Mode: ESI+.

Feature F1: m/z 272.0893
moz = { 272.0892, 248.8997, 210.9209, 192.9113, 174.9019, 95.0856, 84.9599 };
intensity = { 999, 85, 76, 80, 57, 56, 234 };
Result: Ion formula probably C13H15NNaO4+. Another ion of the same compound would help confirm this. Observed at 42 s.

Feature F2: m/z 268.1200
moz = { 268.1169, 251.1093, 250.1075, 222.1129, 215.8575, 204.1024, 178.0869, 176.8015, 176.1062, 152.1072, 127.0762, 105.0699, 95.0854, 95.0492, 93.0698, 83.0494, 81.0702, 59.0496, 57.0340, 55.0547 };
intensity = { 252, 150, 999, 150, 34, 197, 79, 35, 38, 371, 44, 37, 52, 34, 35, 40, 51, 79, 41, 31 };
assignment = ["C13H18NO5+ (precursor)", "", "C13H16NO4+", "C12H16NO3+", "", "C12H14NO2+", "C10H12NO2+", "", "", "C9H14NO+", "C7H11O2+", "", "C7H11+", "", "", "", "C6H9+", "C3H7O+", "C3H5O+", ""]
Result: C13H18NO5+; most likely C13H17NO5 as [M+H]+. No structure assigned. Confidence 0.88. Observed at 43 s.

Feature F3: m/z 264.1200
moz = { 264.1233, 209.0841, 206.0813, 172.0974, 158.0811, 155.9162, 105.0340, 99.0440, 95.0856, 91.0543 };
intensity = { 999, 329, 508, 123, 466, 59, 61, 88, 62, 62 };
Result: Small ions: 95.0856 C7H11+, 91.0543 C7H7+. Observed at 120 s.

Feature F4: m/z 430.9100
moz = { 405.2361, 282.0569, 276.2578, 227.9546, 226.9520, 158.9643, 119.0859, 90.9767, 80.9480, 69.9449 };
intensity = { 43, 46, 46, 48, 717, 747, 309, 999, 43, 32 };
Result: Likely inorganic or metal-containing ion. Confidence 0.80. Observed at 223 s.

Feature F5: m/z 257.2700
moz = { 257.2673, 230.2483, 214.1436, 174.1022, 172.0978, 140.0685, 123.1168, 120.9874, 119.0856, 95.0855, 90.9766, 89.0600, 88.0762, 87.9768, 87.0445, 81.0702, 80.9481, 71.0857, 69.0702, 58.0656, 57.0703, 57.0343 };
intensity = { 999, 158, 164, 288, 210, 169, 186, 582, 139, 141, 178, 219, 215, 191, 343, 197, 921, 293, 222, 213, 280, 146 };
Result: Small ions: 58.0656 C3H8N+, 57.0703 C4H9+, 57.0343 C3H5O+. Observed at 293 s.

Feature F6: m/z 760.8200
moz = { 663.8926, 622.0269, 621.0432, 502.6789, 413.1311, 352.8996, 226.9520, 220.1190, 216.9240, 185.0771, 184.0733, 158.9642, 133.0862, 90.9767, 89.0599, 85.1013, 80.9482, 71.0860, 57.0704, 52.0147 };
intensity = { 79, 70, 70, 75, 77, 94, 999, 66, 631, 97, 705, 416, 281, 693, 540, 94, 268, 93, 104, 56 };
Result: Likely salt cluster ion: C10H10O20ClNa12+. Confidence 0.61. Observed at 296 s.

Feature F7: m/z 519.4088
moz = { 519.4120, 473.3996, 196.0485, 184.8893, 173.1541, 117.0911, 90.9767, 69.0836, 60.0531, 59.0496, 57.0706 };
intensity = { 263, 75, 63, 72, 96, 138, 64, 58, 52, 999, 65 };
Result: Small ions: 59.0496 C3H7O+, 57.0706 C4H9+. Formula candidates: C29H59O5S+ (score 0.30, explains 64%). Observed at 332 s.

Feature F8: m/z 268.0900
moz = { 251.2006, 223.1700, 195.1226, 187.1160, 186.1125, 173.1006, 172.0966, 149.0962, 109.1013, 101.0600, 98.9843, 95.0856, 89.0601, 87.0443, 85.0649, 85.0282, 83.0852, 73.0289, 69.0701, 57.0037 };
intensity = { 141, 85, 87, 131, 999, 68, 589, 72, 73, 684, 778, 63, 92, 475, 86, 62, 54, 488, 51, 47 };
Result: Small ions: 89.0601 C4H9O2+, 87.0443 C4H7O2+, 85.0282 C4H5O2+, 73.0289 C3H5O2+. Observed at 360 s.

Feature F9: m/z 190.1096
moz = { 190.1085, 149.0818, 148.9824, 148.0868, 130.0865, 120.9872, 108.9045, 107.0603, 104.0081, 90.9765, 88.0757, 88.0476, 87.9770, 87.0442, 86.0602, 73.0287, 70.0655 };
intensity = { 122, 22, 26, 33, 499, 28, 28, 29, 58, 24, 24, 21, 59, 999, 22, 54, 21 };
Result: Ion formula probably C9H12N5+. The call may need more than this one scan. Much of the strong signal is not assigned to this ion. Observed at 456 s.

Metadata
Organism: Homo sapiens
Instrument: Q Exactive
Sample: method: C18 reverse phase, positive ESI, Q Exactive; extract: ethanol-water (9:1); run type: standard
